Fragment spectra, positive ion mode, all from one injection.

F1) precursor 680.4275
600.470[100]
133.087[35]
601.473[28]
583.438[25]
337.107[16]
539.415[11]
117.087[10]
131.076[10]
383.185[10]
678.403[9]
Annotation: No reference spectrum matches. No confident formula. Losses from the precursor: SO3 to 600.470. Observed at 6.1 min.

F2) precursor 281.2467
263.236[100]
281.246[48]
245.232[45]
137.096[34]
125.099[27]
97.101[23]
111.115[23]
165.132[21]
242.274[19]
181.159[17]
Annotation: A weak lead: FA 18:2, C18H32O2, [M+H]+. Some main peaks are unassigned, so the spectrum may be mixed. Observed at 6.1 min.

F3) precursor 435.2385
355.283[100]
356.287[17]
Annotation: Tentatively 2-[2-(2-tridecoxyethoxy)ethoxy]ethyl hydrogen sulfate, CCCCCCCCCCCCCOCCOCCOCCOS(=O)(=O)O or a related isomer (C19H40O7S, [M+Na]+). Class: Organic sulfuric acids and derivatives. This ion alone may not settle the call. Observed at 6.2 min.
Peak assignments: 355.283 C19H40NaO4+ (loss of SO3)

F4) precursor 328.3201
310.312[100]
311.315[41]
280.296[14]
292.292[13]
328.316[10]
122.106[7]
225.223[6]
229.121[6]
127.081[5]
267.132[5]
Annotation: Ion C20H42NO2+, likely [M+H]+ of C20H41NO2; structure open. Observed at 6.2 min.
Chance of each structure for C20H41NO2 [M+H]+: N,N-Dimethylsphingosine, CCCCCCCCCCCCCC=CC(O)C(CO)N(C)C (12%); 2-(methylamino)nonadec-4-ene-1,3-diol, CCCCCCCCCCCCCCC=CC(O)C(CO)NC (5%); not listed (83%)
Peak assignments: 310.312 C20H40NO+ (loss of H2O)

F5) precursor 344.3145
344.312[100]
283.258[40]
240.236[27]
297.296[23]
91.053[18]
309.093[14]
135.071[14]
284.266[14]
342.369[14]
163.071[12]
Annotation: Ion formula probably C20H42NO3+. A better scan would help confirm this. Observed at 6.2 min.

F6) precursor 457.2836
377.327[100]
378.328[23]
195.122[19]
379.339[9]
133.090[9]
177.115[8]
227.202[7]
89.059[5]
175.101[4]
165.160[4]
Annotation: Tentatively CCCCCCCCCCCCCOCCOCCOCCOCCOS(=O)(=O)O or a related isomer (C21H44O8S, [M+H]+). A better scan would help confirm this. Observed at 6.3 min.
Chance of each structure for C21H44O8S [M+H]+: CCCCCCCCCCCCCOCCOCCOCCOCCOS(=O)(=O)O (66%); not listed (34%)
Peak assignments: 89.059 C4H9O2+; 195.122 C8H19O5+; 377.327 C21H45O5+ (loss of SO3)

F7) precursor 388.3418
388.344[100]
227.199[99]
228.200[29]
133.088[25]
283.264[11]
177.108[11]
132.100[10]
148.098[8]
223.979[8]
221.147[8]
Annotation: Tentatively 2-[bis(2-hydroxyethyl)amino]ethyl hexadecanoate, CCCCCCCCCCCCCCCC(=O)OCCN(CCO)CCO or a related isomer (C22H45NO4, [M+H]+). Class: Fatty Acyls. A better scan would help confirm this. Observed at 6.3 min.
Chance of each structure for C22H45NO4 [M+H]+: 2-[bis(2-hydroxyethyl)amino]ethyl hexadecanoate, CCCCCCCCCCCCCCCC(=O)OCCN(CCO)CCO (66%); not listed (34%)
Peak assignments: 148.098 C6H14NO3+; 227.199 C14H27O2+; 283.264 C18H35O2+; 388.344 C22H46NO4+ (precursor)

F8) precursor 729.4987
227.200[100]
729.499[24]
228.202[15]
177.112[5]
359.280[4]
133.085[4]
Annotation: Likely CCCCCCCCCCCC(=O)OCCOCCOCCOCCOCCOCCOCCOCCOCCOCCOCCOCCO or a close isomer (C36H72O14, [M+H]+). Observed at 6.3 min.
Chance of each structure for C36H72O14 [M+H]+: CCCCCCCCCCCC(=O)OCCOCCOCCOCCOCCOCCOCCOCCOCCOCCOCCOCCO (73%); not listed (27%)
Peak assignments: 177.112 C8H17O4+; 227.200 C14H27O2+; 729.499 C36H73O14+ (precursor)

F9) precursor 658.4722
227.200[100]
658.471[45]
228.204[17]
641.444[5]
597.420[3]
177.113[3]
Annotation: Likely CCCCCCCCCCCC(=O)OCCOCCOCCOCCOCCOCCOCCOCCOCCOCCO or a close isomer (C32H64O12, [M+NH4]+). Class: Fatty Acyls. Observed at 6.3 min.
Chance of each structure for C32H64O12 [M+NH4]+: CCCCCCCCCCCC(=O)OCCOCCOCCOCCOCCOCCOCCOCCOCCOCCO (73%); not listed (27%)
Peak assignments: 227.200 C14H27O2+; 641.444 C32H65O12+ (loss of NH3); 658.471 C32H68NO12+ (precursor)

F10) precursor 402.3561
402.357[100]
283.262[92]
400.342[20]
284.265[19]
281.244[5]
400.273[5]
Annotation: Ion formula probably C23H48NO4+. A better scan would help confirm this. Observed at 6.3 min.
Chance of each structure: 2-hexadecanoyloxyethyl-bis(2-hydroxyethyl)-methylazanium, CCCCCCCCCCCCCCCC(=O)OCC[N+](C)(CCO)CCO as [M]+ (35%); 2-[2-[2-(methylamino)ethoxy]ethoxy]ethyl hexadecanoate, CCCCCCCCCCCCCCCC(=O)OCCOCCOCCNC as [M+H]+ (4%); not listed (61%)
Peak assignments: 283.262 C18H35O2+; 402.357 C23H48NO4+ (precursor)

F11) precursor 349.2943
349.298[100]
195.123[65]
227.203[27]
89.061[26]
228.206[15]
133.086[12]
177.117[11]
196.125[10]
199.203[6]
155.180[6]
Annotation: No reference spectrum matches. No confident formula. Small ions: 155.180 C11H23+, 89.061 C4H9O2+. Observed at 6.3 min.

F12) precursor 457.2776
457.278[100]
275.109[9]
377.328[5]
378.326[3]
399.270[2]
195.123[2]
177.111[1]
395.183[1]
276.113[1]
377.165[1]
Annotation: Ion C22H42NaO8+, likely [M+Na]+ of C22H42O8; structure open. A better scan would help confirm this. Observed at 6.4 min.
Chance of each structure for C22H42O8 [M+Na]+: CCCCCCCCCCCC(=O)OCC(O)C1OCC(OCCO)C1OCCO (39%); not listed (61%)
Peak assignments: 177.111 C8H17O4+; 195.123 C8H19O5+; 275.109 C10H20NaO7+; 457.278 C22H42NaO8+ (precursor)

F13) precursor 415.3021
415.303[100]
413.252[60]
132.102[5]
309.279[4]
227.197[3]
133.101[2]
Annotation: Ion formula probably C21H44NaO6+. This ion alone may not settle the call. Observed at 6.4 min.

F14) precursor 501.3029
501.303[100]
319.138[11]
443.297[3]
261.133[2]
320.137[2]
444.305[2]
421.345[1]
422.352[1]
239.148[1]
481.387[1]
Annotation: Likely CCCCCCCCCCCC(=O)OCCOCCOCCOCCOCCOCC(=O)O or a close isomer (C24H46O9, [M+Na]+). Observed at 6.4 min.
Chance of each structure for C24H46O9 [M+Na]+: CCCCCCCCCCCC(=O)OCCOCCOCCOCCOCCOCC(=O)O (72%); not listed (28%)
Peak assignments: 239.148 C10H23O6+; 261.133 C12H21O6+; 501.303 C24H46NaO9+ (precursor)

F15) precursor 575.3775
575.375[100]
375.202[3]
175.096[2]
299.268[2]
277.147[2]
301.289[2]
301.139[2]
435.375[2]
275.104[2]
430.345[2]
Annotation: The ion is C28H56NaO10+. This ion alone may not settle the call. Observed at 6.4 min.

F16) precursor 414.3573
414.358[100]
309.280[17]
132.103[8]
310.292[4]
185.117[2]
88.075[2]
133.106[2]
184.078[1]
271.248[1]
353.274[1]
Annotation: Ion formula probably C24H48NO4+. Observed at 6.4 min.
Peak assignments: 88.075 C4H10NO+; 185.117 C10H17O3+; 309.280 C20H37O2+; 414.358 C24H48NO4+ (precursor)

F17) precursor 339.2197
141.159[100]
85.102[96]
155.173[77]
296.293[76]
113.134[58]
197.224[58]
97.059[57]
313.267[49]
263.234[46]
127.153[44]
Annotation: Ion formula probably C16H35O5S+. A better scan would help confirm this. Some main peaks are unassigned, so the spectrum may be mixed. Observed at 6.4 min.

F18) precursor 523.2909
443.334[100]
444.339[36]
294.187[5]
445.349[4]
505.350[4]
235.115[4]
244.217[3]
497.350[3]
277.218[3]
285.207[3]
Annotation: Ion C23H48NaO9S+, likely [M+Na]+ of C23H48O9S; structure open. A better scan would help confirm this. Observed at 6.4 min.
Chance of each structure for C23H48O9S [M+Na]+: CCCCCCCCCCCCCOCCOCCOCCOCCOCCOS(=O)(=O)O (50%); not listed (50%)
Peak assignments: 443.334 C23H48NaO6+ (loss of SO3)

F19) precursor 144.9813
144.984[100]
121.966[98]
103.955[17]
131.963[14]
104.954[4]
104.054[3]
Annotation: Likely inorganic or metal-containing ion. Observed at 6.4 min.

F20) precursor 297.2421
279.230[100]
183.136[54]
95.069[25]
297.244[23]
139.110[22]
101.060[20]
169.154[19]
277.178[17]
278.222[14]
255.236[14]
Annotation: Ion C18H33O3+, likely [M+H]+ of C18H32O3; structure open. Observed at 6.4 min.
Peak assignments: 101.060 C5H9O2+; 183.136 C11H19O2+; 279.230 C18H31O2+ (loss of H2O); 297.244 C18H33O3+ (precursor)

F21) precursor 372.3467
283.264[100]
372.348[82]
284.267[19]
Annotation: Likely 2-hexadecanoyloxyethyl-(2-hydroxyethyl)-dimethylazanium, CCCCCCCCCCCCCCCC(=O)OCC[N+](C)(C)CCO or a close isomer (C22H46NO3, [M]+). Observed at 6.4 min.
Chance of each structure for C22H46NO3 [M]+: 2-hexadecanoyloxyethyl-(2-hydroxyethyl)-dimethylazanium, CCCCCCCCCCCCCCCC(=O)OCC[N+](C)(C)CCO (82%); not listed (18%)
Peak assignments: 283.264 C18H35O2+ (loss of C4H11NO); 372.348 C22H46NO3+ (precursor)

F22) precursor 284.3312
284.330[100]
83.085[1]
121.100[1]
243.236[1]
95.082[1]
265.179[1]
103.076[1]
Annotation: Ion formula probably C19H42N+. A better scan would help confirm this. Observed at 6.4 min.

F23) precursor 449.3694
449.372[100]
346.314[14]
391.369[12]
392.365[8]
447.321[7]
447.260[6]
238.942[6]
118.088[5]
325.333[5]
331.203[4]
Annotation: The ion is C25H50N2NaO3+. This ion alone may not settle the call. Observed at 6.5 min.

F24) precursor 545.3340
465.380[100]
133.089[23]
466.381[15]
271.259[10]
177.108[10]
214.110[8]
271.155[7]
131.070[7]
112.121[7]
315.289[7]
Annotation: Tentatively CCCCCCCCCCCCCOCCOCCOCCOCCOCCOCCOS(=O)(=O)O or a related isomer (C25H52O10S, [M+H]+). A better scan would help confirm this. Observed at 6.5 min.
Chance of each structure for C25H52O10S [M+H]+: CCCCCCCCCCCCCOCCOCCOCCOCCOCCOCCOS(=O)(=O)O (54%); not listed (46%)
Peak assignments: 131.070 C6H11O3+; 271.155 C14H23O5+; 315.289 C19H39O3+; 465.380 C25H53O7+ (loss of SO3)

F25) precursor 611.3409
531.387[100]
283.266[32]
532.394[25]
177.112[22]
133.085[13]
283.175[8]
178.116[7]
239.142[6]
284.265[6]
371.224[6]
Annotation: Tentatively CCCCCCCCCCCCCOCCOCCOCCOCCOCCOCCOCCOS(=O)(=O)O or a related isomer (C27H56O11S, [M+Na]+). A better scan would help confirm this. Observed at 6.5 min.
Chance of each structure for C27H56O11S [M+Na]+: CCCCCCCCCCCCCOCCOCCOCCOCCOCCOCCOCCOS(=O)(=O)O (51%); not listed (49%)
Peak assignments: 133.085 C6H13O3+; 177.112 C8H17O4+; 283.175 C12H27O7+; 531.387 C27H56NaO8+ (loss of SO3)

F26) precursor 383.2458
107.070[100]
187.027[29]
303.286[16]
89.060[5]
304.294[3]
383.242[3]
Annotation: Likely 2-(2-tetradecoxyethoxy)ethyl hydrogen sulfate, CCCCCCCCCCCCCCOCCOCCOS(=O)(=O)O or a close isomer (C18H38O6S, [M+H]+). Class: Organic sulfuric acids and derivatives. Observed at 6.6 min.
Chance of each structure for C18H38O6S [M+H]+: 2-(2-tetradecoxyethoxy)ethyl hydrogen sulfate, CCCCCCCCCCCCCCOCCOCCOS(=O)(=O)O (75%); not listed (25%)
Peak assignments: 89.060 C4H9O2+; 107.070 C4H11O3+; 187.027 C4H11O6S+; 383.242 C18H39O6S+ (precursor)

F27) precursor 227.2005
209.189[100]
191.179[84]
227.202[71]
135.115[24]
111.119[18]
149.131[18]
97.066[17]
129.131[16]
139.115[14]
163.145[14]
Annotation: Ion C14H27O2+, likely [M+H]+ of C14H26O2; structure open. A better scan would help confirm this. Observed at 6.6 min.
Chance of each structure for C14H26O2 [M+H]+: delta-Tetradecalactone, CCCCCCCCCC1CCCC(=O)O1 (17%); not listed (83%)
Peak assignments: 97.066 C6H9O+; 191.179 C14H23+ (loss of 2 H2O); 209.189 C14H25O+ (loss of H2O); 227.202 C14H27O2+ (precursor)

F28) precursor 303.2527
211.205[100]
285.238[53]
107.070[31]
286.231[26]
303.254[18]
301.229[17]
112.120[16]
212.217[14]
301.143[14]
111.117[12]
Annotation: A weak lead: MG 14:0, C17H34O4, [M+H]+. Observed at 6.6 min.
Peak assignments: 107.070 C4H11O3+; 111.117 C8H15+; 211.205 C14H27O+ (loss of C3H8O3); 303.254 C17H35O4+ (precursor)

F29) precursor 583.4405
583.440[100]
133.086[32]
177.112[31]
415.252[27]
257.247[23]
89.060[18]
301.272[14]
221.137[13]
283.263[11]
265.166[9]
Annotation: Tentatively Polidocanol, CCCCCCCCCCCCOCCOCCOCCOCCOCCOCCOCCOCCOCCO or a related isomer (C30H62O10, [M+H]+). Class: Organooxygen compounds. Observed at 6.7 min.
Chance of each structure for C30H62O10 [M+H]+: Polidocanol, CCCCCCCCCCCCOCCOCCOCCOCCOCCOCCOCCOCCOCCO (57%); not listed (43%)
Peak assignments: 89.060 C4H9O2+; 133.086 C6H13O3+; 177.112 C8H17O4+; 221.137 C10H21O5+; 257.247 C16H33O2+; 265.166 C12H25O6+; 283.263 C18H35O2+; 301.272 C18H37O3+; 415.252 C18H39O10+; 583.440 C30H63O10+ (precursor)

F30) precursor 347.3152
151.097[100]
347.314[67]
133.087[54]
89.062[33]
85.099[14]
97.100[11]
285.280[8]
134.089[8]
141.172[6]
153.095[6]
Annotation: Ion C20H43O4+, likely [M+H]+ of C20H42O4; structure open. A better scan would help confirm this. Observed at 6.7 min.
Chance of each structure for C20H42O4 [M+H]+: 2-[2-(2-tetradecoxyethoxy)ethoxy]ethanol, CCCCCCCCCCCCCCOCCOCCOCCO (31%); 2-[2-(2-tetradecan-7-yloxyethoxy)ethoxy]ethanol, CCCCCCCC(CCCCCC)OCCOCCOCCO (3%); not listed (66%)
Peak assignments: 97.100 C7H13+; 151.097 C6H15O4+; 285.280 C18H37O2+ (loss of C2H6O2); 347.314 C20H43O4+ (precursor)

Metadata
Sample origin: Homo sapiens
MS platform: maXis
Preparation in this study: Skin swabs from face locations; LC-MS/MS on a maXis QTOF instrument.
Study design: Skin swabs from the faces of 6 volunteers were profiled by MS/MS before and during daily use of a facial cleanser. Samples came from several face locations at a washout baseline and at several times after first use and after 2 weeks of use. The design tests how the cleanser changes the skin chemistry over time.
Time: day 14, 0 hours after use
Material: facial skin swab
Treatment: Colgate facial cleanser
Dataset: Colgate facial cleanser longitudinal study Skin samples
